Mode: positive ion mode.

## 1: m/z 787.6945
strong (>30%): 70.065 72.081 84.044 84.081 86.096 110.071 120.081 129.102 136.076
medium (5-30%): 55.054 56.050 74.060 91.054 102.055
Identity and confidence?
By mass alone: 136.076 C8H10NO+, 129.102 C6H13N2O+, 120.081 C8H10N+, 110.071 C5H8N3+, 102.055 C4H8NO2+, 91.054 C7H7+, 86.096 C5H12N+, 84.081 C5H10N+, 84.044 C4H6NO+, 74.060 C3H8NO+, 72.081 C4H10N+, 70.065 C4H8N+, 56.050 C3H6N+, 55.054 C4H7+. Possible markers: 136.076 (tyrosine immonium), 120.081 (phenylalanine immonium), 110.071 (histidine immonium). Elutes at 300 s.

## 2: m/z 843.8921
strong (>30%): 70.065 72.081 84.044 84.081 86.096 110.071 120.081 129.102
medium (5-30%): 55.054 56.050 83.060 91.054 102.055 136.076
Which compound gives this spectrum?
By mass alone: 136.076 C8H10NO+, 129.102 C6H13N2O+, 120.081 C8H10N+, 110.071 C5H8N3+, 102.055 C4H8NO2+, 91.054 C7H7+, 86.096 C5H12N+, 84.081 C5H10N+, 84.044 C4H6NO+, 83.060 C4H7N2+, 72.081 C4H10N+, 70.065 C4H8N+, 56.050 C3H6N+, 55.054 C4H7+. Possible markers: 136.076 (tyrosine immonium), 120.081 (phenylalanine immonium), 110.071 (histidine immonium). Elutes at 301 s.

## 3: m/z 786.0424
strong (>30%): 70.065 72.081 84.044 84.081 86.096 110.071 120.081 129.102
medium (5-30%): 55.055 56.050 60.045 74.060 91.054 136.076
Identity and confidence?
By mass alone: 136.076 C8H10NO+, 129.102 C6H13N2O+, 120.081 C8H10N+, 110.071 C5H8N3+, 91.054 C7H7+, 86.096 C5H12N+, 84.081 C5H10N+, 84.044 C4H6NO+, 74.060 C3H8NO+, 72.081 C4H10N+, 70.065 C4H8N+, 60.045 C2H6NO+, 56.050 C3H6N+, 55.055 C4H7+. Possible markers: 136.076 (tyrosine immonium), 120.081 (phenylalanine immonium), 110.071 (histidine immonium). Elutes at 302 s.

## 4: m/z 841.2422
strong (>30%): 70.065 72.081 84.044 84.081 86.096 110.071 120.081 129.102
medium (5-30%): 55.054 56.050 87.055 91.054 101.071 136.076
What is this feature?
By mass alone: 136.076 C8H10NO+, 129.102 C6H13N2O+, 120.081 C8H10N+, 110.071 C5H8N3+, 101.071 C4H9N2O+, 91.054 C7H7+, 87.055 C3H7N2O+, 86.096 C5H12N+, 84.081 C5H10N+, 84.044 C4H6NO+, 72.081 C4H10N+, 70.065 C4H8N+, 56.050 C3H6N+, 55.054 C4H7+. Possible markers: 136.076 (tyrosine immonium), 120.081 (phenylalanine immonium), 110.071 (histidine immonium). Elutes at 303 s.

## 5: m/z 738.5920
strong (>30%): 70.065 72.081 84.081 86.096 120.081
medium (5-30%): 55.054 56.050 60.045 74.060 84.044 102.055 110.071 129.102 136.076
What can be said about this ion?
By mass alone: 136.076 C8H10NO+, 129.102 C6H13N2O+, 120.081 C8H10N+, 110.071 C5H8N3+, 102.055 C4H8NO2+, 86.096 C5H12N+, 84.081 C5H10N+, 84.044 C4H6NO+, 74.060 C3H8NO+, 72.081 C4H10N+, 70.065 C4H8N+, 60.045 C2H6NO+, 56.050 C3H6N+, 55.054 C4H7+. Possible markers: 136.076 (tyrosine immonium), 120.081 (phenylalanine immonium), 110.071 (histidine immonium). Elutes at 303 s.

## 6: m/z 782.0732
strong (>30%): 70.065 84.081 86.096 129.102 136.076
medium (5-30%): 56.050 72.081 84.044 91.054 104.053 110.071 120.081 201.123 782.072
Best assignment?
By mass alone: 136.076 C8H10NO+, 129.102 C6H13N2O+, 120.081 C8H10N+, 110.071 C5H8N3+, 91.054 C7H7+, 86.096 C5H12N+, 84.081 C5H10N+, 84.044 C4H6NO+, 72.081 C4H10N+, 70.065 C4H8N+, 56.050 C3H6N+. Possible markers: 136.076 (tyrosine immonium), 110.071 (histidine immonium), 86.096 (leucine or isoleucine immonium). Elutes at 303 s.

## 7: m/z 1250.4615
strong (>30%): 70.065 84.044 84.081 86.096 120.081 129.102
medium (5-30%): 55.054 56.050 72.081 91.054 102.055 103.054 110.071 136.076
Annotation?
By mass alone: 136.076 C8H10NO+, 129.102 C6H13N2O+, 120.081 C8H10N+, 110.071 C5H8N3+, 103.054 C8H7+, 102.055 C4H8NO2+, 91.054 C7H7+, 86.096 C5H12N+, 84.081 C5H10N+, 84.044 C4H6NO+, 72.081 C4H10N+, 70.065 C4H8N+, 56.050 C3H6N+, 55.054 C4H7+. Possible markers: 120.081 (phenylalanine immonium), 110.071 (histidine immonium), 86.096 (leucine or isoleucine immonium). Elutes at 303 s.

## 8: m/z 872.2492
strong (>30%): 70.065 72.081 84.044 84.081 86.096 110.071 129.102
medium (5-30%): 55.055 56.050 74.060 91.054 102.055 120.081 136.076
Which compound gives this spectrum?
By mass alone: 136.076 C8H10NO+, 129.102 C6H13N2O+, 120.081 C8H10N+, 110.071 C5H8N3+, 102.055 C4H8NO2+, 91.054 C7H7+, 86.096 C5H12N+, 84.081 C5H10N+, 84.044 C4H6NO+, 74.060 C3H8NO+, 72.081 C4H10N+, 70.065 C4H8N+, 56.050 C3H6N+, 55.055 C4H7+. Possible markers: 136.076 (tyrosine immonium), 120.081 (phenylalanine immonium), 110.071 (histidine immonium). Elutes at 303 s.

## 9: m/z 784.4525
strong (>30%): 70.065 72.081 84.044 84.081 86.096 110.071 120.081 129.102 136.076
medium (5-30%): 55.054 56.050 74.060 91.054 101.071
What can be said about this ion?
By mass alone: 136.076 C8H10NO+, 129.102 C6H13N2O+, 120.081 C8H10N+, 110.071 C5H8N3+, 101.071 C4H9N2O+, 91.054 C7H7+, 86.096 C5H12N+, 84.081 C5H10N+, 84.044 C4H6NO+, 74.060 C3H8NO+, 72.081 C4H10N+, 70.065 C4H8N+, 56.050 C3H6N+, 55.054 C4H7+. Possible markers: 136.076 (tyrosine immonium), 120.081 (phenylalanine immonium), 110.071 (histidine immonium). Elutes at 304 s.

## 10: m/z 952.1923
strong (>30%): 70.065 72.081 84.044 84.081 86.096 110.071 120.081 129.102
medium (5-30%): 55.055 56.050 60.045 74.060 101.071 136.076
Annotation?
By mass alone: 136.076 C8H10NO+, 129.102 C6H13N2O+, 120.081 C8H10N+, 110.071 C5H8N3+, 101.071 C4H9N2O+, 86.096 C5H12N+, 84.081 C5H10N+, 84.044 C4H6NO+, 74.060 C3H8NO+, 72.081 C4H10N+, 70.065 C4H8N+, 60.045 C2H6NO+, 56.050 C3H6N+, 55.055 C4H7+. Possible markers: 136.076 (tyrosine immonium), 120.081 (phenylalanine immonium), 110.071 (histidine immonium). Elutes at 305 s.

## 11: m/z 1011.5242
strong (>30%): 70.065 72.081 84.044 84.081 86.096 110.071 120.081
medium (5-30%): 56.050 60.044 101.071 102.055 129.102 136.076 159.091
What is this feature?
By mass alone: 159.091 C10H11N2+, 136.076 C8H10NO+, 129.102 C6H13N2O+, 120.081 C8H10N+, 110.071 C5H8N3+, 102.055 C4H8NO2+, 101.071 C4H9N2O+, 86.096 C5H12N+, 84.081 C5H10N+, 84.044 C4H6NO+, 72.081 C4H10N+, 70.065 C4H8N+, 60.044 C2H6NO+, 56.050 C3H6N+. Possible markers: 136.076 (tyrosine immonium), 120.081 (phenylalanine immonium), 110.071 (histidine immonium). Elutes at 305 s.

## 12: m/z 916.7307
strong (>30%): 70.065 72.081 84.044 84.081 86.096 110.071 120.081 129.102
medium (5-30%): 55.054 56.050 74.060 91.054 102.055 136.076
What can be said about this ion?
By mass alone: 136.076 C8H10NO+, 129.102 C6H13N2O+, 120.081 C8H10N+, 110.071 C5H8N3+, 102.055 C4H8NO2+, 91.054 C7H7+, 86.096 C5H12N+, 84.081 C5H10N+, 84.044 C4H6NO+, 74.060 C3H8NO+, 72.081 C4H10N+, 70.065 C4H8N+, 56.050 C3H6N+, 55.054 C4H7+. Possible markers: 136.076 (tyrosine immonium), 120.081 (phenylalanine immonium), 110.071 (histidine immonium). Elutes at 305 s.

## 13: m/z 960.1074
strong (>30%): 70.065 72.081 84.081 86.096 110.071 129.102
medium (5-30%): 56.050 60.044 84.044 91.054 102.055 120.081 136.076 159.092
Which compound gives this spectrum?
By mass alone: 159.092 C10H11N2+, 136.076 C8H10NO+, 129.102 C6H13N2O+, 120.081 C8H10N+, 110.071 C5H8N3+, 102.055 C4H8NO2+, 91.054 C7H7+, 86.096 C5H12N+, 84.081 C5H10N+, 84.044 C4H6NO+, 72.081 C4H10N+, 70.065 C4H8N+, 60.044 C2H6NO+, 56.050 C3H6N+. Possible markers: 136.076 (tyrosine immonium), 120.081 (phenylalanine immonium), 110.071 (histidine immonium). Elutes at 306 s.

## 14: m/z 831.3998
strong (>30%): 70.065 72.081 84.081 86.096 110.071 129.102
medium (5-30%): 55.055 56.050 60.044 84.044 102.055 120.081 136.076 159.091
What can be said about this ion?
By mass alone: 159.091 C10H11N2+, 136.076 C8H10NO+, 129.102 C6H13N2O+, 120.081 C8H10N+, 110.071 C5H8N3+, 102.055 C4H8NO2+, 86.096 C5H12N+, 84.081 C5H10N+, 84.044 C4H6NO+, 72.081 C4H10N+, 70.065 C4H8N+, 60.044 C2H6NO+, 56.050 C3H6N+, 55.055 C4H7+. Possible markers: 136.076 (tyrosine immonium), 120.081 (phenylalanine immonium), 110.071 (histidine immonium). Elutes at 307 s.

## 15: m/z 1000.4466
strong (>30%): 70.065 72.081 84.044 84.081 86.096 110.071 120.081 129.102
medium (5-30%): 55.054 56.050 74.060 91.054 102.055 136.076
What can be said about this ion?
By mass alone: 136.076 C8H10NO+, 129.102 C6H13N2O+, 120.081 C8H10N+, 110.071 C5H8N3+, 102.055 C4H8NO2+, 91.054 C7H7+, 86.096 C5H12N+, 84.081 C5H10N+, 84.044 C4H6NO+, 74.060 C3H8NO+, 72.081 C4H10N+, 70.065 C4H8N+, 56.050 C3H6N+, 55.054 C4H7+. Possible markers: 136.076 (tyrosine immonium), 120.081 (phenylalanine immonium), 110.071 (histidine immonium). Elutes at 308 s.

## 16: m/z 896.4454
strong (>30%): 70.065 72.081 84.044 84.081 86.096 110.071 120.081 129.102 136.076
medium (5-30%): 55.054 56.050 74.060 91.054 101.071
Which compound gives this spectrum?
By mass alone: 136.076 C8H10NO+, 129.102 C6H13N2O+, 120.081 C8H10N+, 110.071 C5H8N3+, 101.071 C4H9N2O+, 91.054 C7H7+, 86.096 C5H12N+, 84.081 C5H10N+, 84.044 C4H6NO+, 74.060 C3H8NO+, 72.081 C4H10N+, 70.065 C4H8N+, 56.050 C3H6N+, 55.054 C4H7+. Possible markers: 136.076 (tyrosine immonium), 120.081 (phenylalanine immonium), 110.071 (histidine immonium). Elutes at 308 s.

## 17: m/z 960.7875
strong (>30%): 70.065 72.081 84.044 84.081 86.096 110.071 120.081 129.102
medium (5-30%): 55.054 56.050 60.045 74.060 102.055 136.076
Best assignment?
By mass alone: 136.076 C8H10NO+, 129.102 C6H13N2O+, 120.081 C8H10N+, 110.071 C5H8N3+, 102.055 C4H8NO2+, 86.096 C5H12N+, 84.081 C5H10N+, 84.044 C4H6NO+, 74.060 C3H8NO+, 72.081 C4H10N+, 70.065 C4H8N+, 60.045 C2H6NO+, 56.050 C3H6N+, 55.054 C4H7+. Possible markers: 136.076 (tyrosine immonium), 120.081 (phenylalanine immonium), 110.071 (histidine immonium). Elutes at 308 s.

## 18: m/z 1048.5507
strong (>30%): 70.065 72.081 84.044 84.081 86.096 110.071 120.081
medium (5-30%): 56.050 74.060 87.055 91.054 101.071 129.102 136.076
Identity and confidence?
By mass alone: 136.076 C8H10NO+, 129.102 C6H13N2O+, 120.081 C8H10N+, 110.071 C5H8N3+, 101.071 C4H9N2O+, 91.054 C7H7+, 87.055 C3H7N2O+, 86.096 C5H12N+, 84.081 C5H10N+, 84.044 C4H6NO+, 74.060 C3H8NO+, 72.081 C4H10N+, 70.065 C4H8N+, 56.050 C3H6N+. Possible markers: 136.076 (tyrosine immonium), 120.081 (phenylalanine immonium), 110.071 (histidine immonium). Elutes at 309 s.

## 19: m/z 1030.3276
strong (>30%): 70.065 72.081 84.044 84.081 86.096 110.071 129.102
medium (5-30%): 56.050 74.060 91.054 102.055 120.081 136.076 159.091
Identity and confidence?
By mass alone: 159.091 C10H11N2+, 136.076 C8H10NO+, 129.102 C6H13N2O+, 120.081 C8H10N+, 110.071 C5H8N3+, 102.055 C4H8NO2+, 91.054 C7H7+, 86.096 C5H12N+, 84.081 C5H10N+, 84.044 C4H6NO+, 74.060 C3H8NO+, 72.081 C4H10N+, 70.065 C4H8N+, 56.050 C3H6N+. Possible markers: 136.076 (tyrosine immonium), 120.081 (phenylalanine immonium), 110.071 (histidine immonium). Elutes at 312 s.

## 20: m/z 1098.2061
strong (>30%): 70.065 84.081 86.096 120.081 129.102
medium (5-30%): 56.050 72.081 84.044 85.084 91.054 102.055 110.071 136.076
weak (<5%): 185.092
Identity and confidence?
By mass alone: 136.076 C8H10NO+, 129.102 C6H13N2O+, 120.081 C8H10N+, 110.071 C5H8N3+, 102.055 C4H8NO2+, 91.054 C7H7+, 86.096 C5H12N+, 84.081 C5H10N+, 84.044 C4H6NO+, 72.081 C4H10N+, 70.065 C4H8N+, 56.050 C3H6N+. Possible markers: 120.081 (phenylalanine immonium), 110.071 (histidine immonium), 86.096 (leucine or isoleucine immonium). Elutes at 312 s.

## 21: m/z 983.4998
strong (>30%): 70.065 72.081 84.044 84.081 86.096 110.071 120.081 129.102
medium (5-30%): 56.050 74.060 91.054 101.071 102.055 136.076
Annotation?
By mass alone: 136.076 C8H10NO+, 129.102 C6H13N2O+, 120.081 C8H10N+, 110.071 C5H8N3+, 102.055 C4H8NO2+, 101.071 C4H9N2O+, 91.054 C7H7+, 86.096 C5H12N+, 84.081 C5H10N+, 84.044 C4H6NO+, 74.060 C3H8NO+, 72.081 C4H10N+, 70.065 C4H8N+, 56.050 C3H6N+. Possible markers: 136.076 (tyrosine immonium), 120.081 (phenylalanine immonium), 110.071 (histidine immonium). Elutes at 313 s.

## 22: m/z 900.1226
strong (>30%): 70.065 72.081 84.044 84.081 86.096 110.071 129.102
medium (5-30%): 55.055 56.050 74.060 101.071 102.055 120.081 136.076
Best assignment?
By mass alone: 136.076 C8H10NO+, 129.102 C6H13N2O+, 120.081 C8H10N+, 110.071 C5H8N3+, 102.055 C4H8NO2+, 101.071 C4H9N2O+, 86.096 C5H12N+, 84.081 C5H10N+, 84.044 C4H6NO+, 74.060 C3H8NO+, 72.081 C4H10N+, 70.065 C4H8N+, 56.050 C3H6N+, 55.055 C4H7+. Possible markers: 136.076 (tyrosine immonium), 120.081 (phenylalanine immonium), 110.071 (histidine immonium). Elutes at 315 s.

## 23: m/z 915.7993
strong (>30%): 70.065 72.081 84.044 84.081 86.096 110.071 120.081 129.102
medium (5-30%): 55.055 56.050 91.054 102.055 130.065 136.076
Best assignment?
By mass alone: 136.076 C8H10NO+, 130.065 C9H8N+, 129.102 C6H13N2O+, 120.081 C8H10N+, 110.071 C5H8N3+, 102.055 C4H8NO2+, 91.054 C7H7+, 86.096 C5H12N+, 84.081 C5H10N+, 84.044 C4H6NO+, 72.081 C4H10N+, 70.065 C4H8N+, 56.050 C3H6N+, 55.055 C4H7+. Possible markers: 136.076 (tyrosine immonium), 120.081 (phenylalanine immonium), 110.071 (histidine immonium). Elutes at 319 s.

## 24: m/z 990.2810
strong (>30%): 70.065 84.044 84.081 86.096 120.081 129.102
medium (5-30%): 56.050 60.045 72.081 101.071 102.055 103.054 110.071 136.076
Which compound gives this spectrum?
By mass alone: 136.076 C8H10NO+, 129.102 C6H13N2O+, 120.081 C8H10N+, 110.071 C5H8N3+, 103.054 C8H7+, 102.055 C4H8NO2+, 101.071 C4H9N2O+, 86.096 C5H12N+, 84.081 C5H10N+, 84.044 C4H6NO+, 72.081 C4H10N+, 70.065 C4H8N+, 60.045 C2H6NO+, 56.050 C3H6N+. Possible markers: 136.076 (tyrosine immonium), 120.081 (phenylalanine immonium), 86.096 (leucine or isoleucine immonium). Elutes at 319 s.

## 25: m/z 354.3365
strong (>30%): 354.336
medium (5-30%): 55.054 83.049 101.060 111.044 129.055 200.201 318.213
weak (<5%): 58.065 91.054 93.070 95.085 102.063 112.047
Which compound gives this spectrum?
Tentative composition C22H44NO2+. (p = 0.64). Elutes at 323 s.
Peaks:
354.336: C22H44NO2+ (precursor)
200.201: C12H26NO+ loss of C10H18O
111.044: C6H7O2+
101.060: C5H9O2+
95.085: C7H11+
93.070: C7H9+
91.054: C7H7+
83.049: C5H7O+
58.065: C3H8N+
55.054: C4H7+

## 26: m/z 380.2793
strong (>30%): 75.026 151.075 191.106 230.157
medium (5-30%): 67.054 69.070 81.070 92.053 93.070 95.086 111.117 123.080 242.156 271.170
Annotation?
Tentative composition C22H38NO4+. (p = 0.86). Elutes at 390 s.
Peaks:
191.106: C12H15O2+ loss of C10H23NO2
151.075: C9H11O2+
123.080: C8H11O+
111.117: C8H15+
95.086: C7H11+
93.070: C7H9+
81.070: C6H9+
69.070: C5H9+
67.054: C5H7+

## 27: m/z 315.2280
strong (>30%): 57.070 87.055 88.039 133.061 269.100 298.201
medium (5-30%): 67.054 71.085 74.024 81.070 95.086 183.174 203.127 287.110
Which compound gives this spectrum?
C16H31N2O4+; most likely C16H30N2O4 as [M+H]+. No structure assigned. (p = 0.98). Elutes at 391 s.
Peaks:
298.201: C16H28NO4+ loss of NH3
203.127: C10H19O4+ loss of C6H12N2
183.174: C12H23O+ loss of C4H8N2O3
133.061: C4H9N2O3+ loss of C12H22O
95.086: C7H11+
88.039: C3H6NO2+
87.055: C3H7N2O+
81.070: C6H9+
74.024: C2H4NO2+
71.085: C5H11+
67.054: C5H7+
57.070: C4H9+
Possible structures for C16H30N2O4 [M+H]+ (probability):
Asn-C12:0, CCCCCCCCCCCC(=O)NC(CC(N)=O)C(=O)O, p=0.16
other, p=0.84

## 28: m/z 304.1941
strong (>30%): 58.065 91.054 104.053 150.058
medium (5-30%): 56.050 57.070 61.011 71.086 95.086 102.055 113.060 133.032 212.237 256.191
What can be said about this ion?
[M+H]+ of C15H29NO3S, probably 2-(decanoylamino)-4-methylsulfanylbutanoic acid, CCCCCCCCCC(=O)NC(CCSC)C(=O)O. (p = 0.77). Elutes at 411 s.
Peaks:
256.191: C14H26NO3+ loss of CH4S
212.237: C14H30N+ loss of CO3S
150.058: C5H12NO2S+ (piece *NC(CCSC)C(=O)O)
133.032: C5H9O2S+ (piece *C(CCSC)C(=O)O)
113.060: C6H9O2+ loss of C9H21NOS
104.053: C4H10NS+
102.055: C4H8NO2+
95.086: C7H11+
91.054: C7H7+
71.086: C5H11+ (piece *CCCCC)
61.011: C2H5S+
58.065: C3H8N+
57.070: C4H9+ (piece *CCCC)
56.050: C3H6N+
Possible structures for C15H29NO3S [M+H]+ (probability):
2-(decanoylamino)-4-methylsulfanylbutanoic acid, CCCCCCCCCC(=O)NC(CCSC)C(=O)O, p=0.77
other, p=0.23

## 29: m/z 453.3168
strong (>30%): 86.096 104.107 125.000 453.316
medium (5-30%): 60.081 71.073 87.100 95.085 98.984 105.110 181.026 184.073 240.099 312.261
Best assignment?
Tentatively the lipid LPC O-14:1 (C22H46NO6P, [M+H]+). The selected precursor is its M+1 isotope peak. (p = 0.60). Elutes at 430 s.

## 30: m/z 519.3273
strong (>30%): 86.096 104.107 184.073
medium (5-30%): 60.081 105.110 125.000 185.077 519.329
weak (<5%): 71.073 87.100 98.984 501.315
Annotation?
Probably LPC 18:3, C26H48NO7P, as [M+H]+. The selected precursor is its M+1 isotope peak. (p = 0.78). Elutes at 435 s.

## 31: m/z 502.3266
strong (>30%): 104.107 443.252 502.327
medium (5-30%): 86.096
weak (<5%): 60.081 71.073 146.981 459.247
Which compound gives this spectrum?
C24H50NNaO6P+; most likely C24H50NO6P as [M+Na]+. No structure assigned. Class: Glycerophospholipids. (p = 0.99). Elutes at 466 s.
Peaks:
502.327: C24H50NNaO6P+ (precursor)
443.252: C21H41NaO6P+ loss of C3H9N
104.107: C5H14NO+
86.096: C5H12N+

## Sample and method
Sample origin: Mus musculus
Instrument: Q Exactive
Study: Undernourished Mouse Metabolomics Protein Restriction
